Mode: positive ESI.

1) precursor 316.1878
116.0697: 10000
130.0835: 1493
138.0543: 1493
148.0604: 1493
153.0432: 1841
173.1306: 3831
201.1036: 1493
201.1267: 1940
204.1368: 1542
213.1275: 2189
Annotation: C14H26N3O5+; most likely C14H25N3O5 as [M+H]+. No structure assigned. A better scan would help confirm this. Elutes at 88 s.
Possible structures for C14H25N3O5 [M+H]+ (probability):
- Ser-Leu-Pro, CC(C)CC(NC(=O)C(N)CO)C(=O)N1CCCC1C(=O)O, p=0.12
- Ser-Ile-Pro, CCC(C)C(NC(=O)C(N)CO)C(=O)N1CCCC1C(=O)O, p=0.11
- Thr-Val-Pro, CC(C)C(NC(=O)C(N)C(C)O)C(=O)N1CCCC1C(=O)O, p=0.10
- Leu-Ser-Pro, CC(C)CC(N)C(=O)NC(CO)C(=O)N1CCCC1C(=O)O, p=0.07
- Ile-Ser-Pro, CCC(C)C(N)C(=O)NC(CO)C(=O)N1CCCC1C(=O)O, p=0.06
- other, p=0.54
Assigned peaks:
- 213.1275 C13H15N3+•
- 201.1267 C12H15N3+•
- 201.1036 C12H13N2O+
- 153.0432 C7H7NO3+•
- 148.0604 C5H10NO4+
- 138.0543 C7H8NO2+
- 116.0697 C5H10NO2+

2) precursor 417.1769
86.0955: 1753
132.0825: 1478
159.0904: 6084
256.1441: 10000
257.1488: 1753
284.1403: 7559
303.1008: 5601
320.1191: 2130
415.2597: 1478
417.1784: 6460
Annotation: C20H25N4O6+; most likely C20H24N4O6 as [M+H]+. No structure assigned. Elutes at 89 s.
Possible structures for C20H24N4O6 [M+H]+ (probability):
- O=C(O)CC(NC(=O)C(Cc1c[nH]c2ccccc12)NC(=O)C1CCCN1)C(=O)O, p=0.18
- NC(Cc1c[nH]c2ccccc12)C(=O)N1CCCC1C(=O)NC(CC(=O)O)C(=O)O, p=0.04
- other, p=0.78
Assigned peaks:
- 417.1784 C20H25N4O6+ precursor
- 303.1008 C18H13N3O2+•
- 284.1403 C16H18N3O2+
- 256.1441 C15H18N3O+
- 86.0955 C5H12N+

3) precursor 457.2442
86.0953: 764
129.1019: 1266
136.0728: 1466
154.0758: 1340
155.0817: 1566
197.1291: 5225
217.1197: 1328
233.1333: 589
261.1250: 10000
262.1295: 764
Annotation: Tentative composition C24H33N4O5+. Elutes at 92 s.
Possible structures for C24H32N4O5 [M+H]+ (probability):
- Mabetailiamide, CC(C)C1NC(=O)C2CCCN2C(=O)C(Cc2ccc(O)cc2)NC(=O)C2CCCN2C1=O, p=0.14
- CC=C1NC(=O)C(Cc2ccc(O)cc2)NC(=O)C2CCCN2C(=O)C(CC(C)C)NC1=O (in silico), p=0.03
- other, p=0.83
Assigned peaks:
- 261.1250 C14H17N2O3+
- 233.1333 C18H17+
- 217.1197 C9H17N2O4+
- 197.1291 C10H17N2O2+
- 155.0817 C7H11N2O2+
- 136.0728 C3H10N3O3+
- 129.1019 C6H13N2O+

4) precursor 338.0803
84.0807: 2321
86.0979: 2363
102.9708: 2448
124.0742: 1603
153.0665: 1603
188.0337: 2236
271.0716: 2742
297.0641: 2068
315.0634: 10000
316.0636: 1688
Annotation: Fragments with one fitting formula: 84.0807 C5H10N+. Elutes at 94 s.

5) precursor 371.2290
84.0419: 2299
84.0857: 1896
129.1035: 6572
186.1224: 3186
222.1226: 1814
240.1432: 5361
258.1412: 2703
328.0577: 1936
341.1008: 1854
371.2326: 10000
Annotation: Tentative composition C17H31N4O5+. A better scan would help confirm this. Elutes at 95 s.

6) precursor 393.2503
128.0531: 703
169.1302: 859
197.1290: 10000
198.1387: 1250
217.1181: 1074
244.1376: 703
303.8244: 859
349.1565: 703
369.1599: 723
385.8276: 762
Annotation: Tentative composition C20H33N4O4+. Elutes at 95 s.
Assigned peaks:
- 217.1181 C9H17N2O4+
- 197.1290 C10H17N2O2+

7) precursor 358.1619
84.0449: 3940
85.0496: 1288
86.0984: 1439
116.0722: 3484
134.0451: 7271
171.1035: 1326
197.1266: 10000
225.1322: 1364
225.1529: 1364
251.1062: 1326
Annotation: Fragments with one fitting formula: 84.0449 C4H6NO+. Elutes at 97 s.

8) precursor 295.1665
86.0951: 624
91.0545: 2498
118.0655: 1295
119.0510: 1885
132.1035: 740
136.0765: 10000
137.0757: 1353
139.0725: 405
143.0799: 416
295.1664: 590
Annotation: [M+H]+ of C15H22N2O4; a weak lead is H-Tyr-Ile-OH, CCC(C)C(NC(=O)C(N)Cc1ccc(O)cc1)C(=O)O or something close to it. Likely class: Carboxylic acids and derivatives. A better scan would help confirm this. Elutes at 102 s.
Possible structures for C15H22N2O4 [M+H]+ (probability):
- H-Tyr-Ile-OH, CCC(C)C(NC(=O)C(N)Cc1ccc(O)cc1)C(=O)O, p=0.12
- H-Tyr-Leu-OH, CC(C)CC(NC(=O)C(N)Cc1ccc(O)cc1)C(=O)O, p=0.06
- other, p=0.82
Assigned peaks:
- 295.1664 C15H23N2O4+ precursor
- 139.0725 C3H11N2O4+
- 136.0765 C8H10NO+
- 118.0655 C8H8N+
- 91.0545 C7H7+

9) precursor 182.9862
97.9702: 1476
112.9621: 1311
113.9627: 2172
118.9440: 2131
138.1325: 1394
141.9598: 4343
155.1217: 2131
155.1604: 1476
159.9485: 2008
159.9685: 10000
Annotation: Reads as inorganic or metal-containing ion. A better scan would help confirm this. Elutes at 103 s.

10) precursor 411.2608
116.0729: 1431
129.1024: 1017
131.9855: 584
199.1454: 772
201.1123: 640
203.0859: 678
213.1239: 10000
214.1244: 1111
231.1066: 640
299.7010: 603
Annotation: Tentative composition C25H35N2O3+. A better scan would help confirm this. Elutes at 105 s.
Assigned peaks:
- 213.1239 C10H17N2O3+
- 203.0859 C16H11+
- 199.1454 C10H19N2O2+
- 129.1024 C6H13N2O+

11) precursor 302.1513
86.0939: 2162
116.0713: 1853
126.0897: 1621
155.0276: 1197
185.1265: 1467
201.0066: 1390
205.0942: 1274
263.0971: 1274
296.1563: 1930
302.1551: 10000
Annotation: Fragments with one fitting formula: 116.0713 C5H10NO2+. Elutes at 109 s.

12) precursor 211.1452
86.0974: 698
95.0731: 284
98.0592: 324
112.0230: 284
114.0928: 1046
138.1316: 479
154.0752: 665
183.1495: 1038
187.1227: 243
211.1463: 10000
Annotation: Mass differences fit CO to 183.1495. Fragments with one fitting formula: 114.0928 C6H12NO+, 86.0974 C5H12N+. Ranked ion formulas (unconfirmed): C11H19N2O2+, score 0.36. Elutes at 110 s.

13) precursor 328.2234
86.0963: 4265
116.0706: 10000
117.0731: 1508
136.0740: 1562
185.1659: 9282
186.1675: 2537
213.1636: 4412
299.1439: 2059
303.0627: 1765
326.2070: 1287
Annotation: [M+H]+ of C16H29N3O4; a weak lead is Ile-Val-Pro, CCC(C)C(N)C(=O)NC(C(=O)N1CCCC1C(=O)O)C(C)C or something close to it. Likely class: Carboxylic acids and derivatives. Elutes at 113 s.
Possible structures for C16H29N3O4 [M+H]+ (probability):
- Val-Leu-Pro, CC(C)CC(NC(=O)C(N)C(C)C)C(=O)N1CCCC1C(=O)O, p=0.29
- Val-Ile-Pro, CCC(C)C(NC(=O)C(N)C(C)C)C(=O)N1CCCC1C(=O)O, p=0.14
- Ile-Val-Pro, CCC(C)C(N)C(=O)NC(C(=O)N1CCCC1C(=O)O)C(C)C, p=0.06
- Leu-Val-Pro, CC(C)CC(N)C(=O)NC(C(=O)N1CCCC1C(=O)O)C(C)C, p=0.05
- other, p=0.46
Assigned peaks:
- 185.1659 C10H21N2O+
- 116.0706 C5H10NO2+
- 86.0963 C5H12N+

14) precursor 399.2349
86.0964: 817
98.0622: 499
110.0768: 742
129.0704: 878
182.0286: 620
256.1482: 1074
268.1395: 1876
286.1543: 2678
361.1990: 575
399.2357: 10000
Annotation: Fragments with one fitting formula: 129.0704 C10H9+, 86.0964 C5H12N+. Elutes at 114 s.

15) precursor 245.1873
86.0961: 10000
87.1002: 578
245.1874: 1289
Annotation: C12H25N2O3+; most likely C12H24N2O3 as [M+H]+. No structure assigned. Likely class: Carboxylic acids and derivatives. A better scan would help confirm this. Elutes at 122 s.
Possible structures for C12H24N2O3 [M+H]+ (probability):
- Leucylleucine, CC(C)CC(N)C(=O)NC(CC(C)C)C(=O)O, p=0.14
- H-Leu-Ile-OH, CCC(C)C(NC(=O)C(N)CC(C)C)C(=O)O, p=0.06
- H-Ile-Leu-OH, CCC(C)C(N)C(=O)NC(CC(C)C)C(=O)O, p=0.03
- other, p=0.77
Assigned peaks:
- 245.1874 C12H25N2O3+ precursor
- 86.0961 C5H12N+

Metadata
Organism listed for the study: Homo sapiens
MS platform: maXis
Extract: SPE, 100% methanol elution
Strain: Bacteroides dorei CL03T12C01
Setting: anaerobic
Medium: reinforced clostridial medium
Method: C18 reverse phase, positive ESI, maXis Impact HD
Material: culture supernatant
Data set: HMP cultures full set
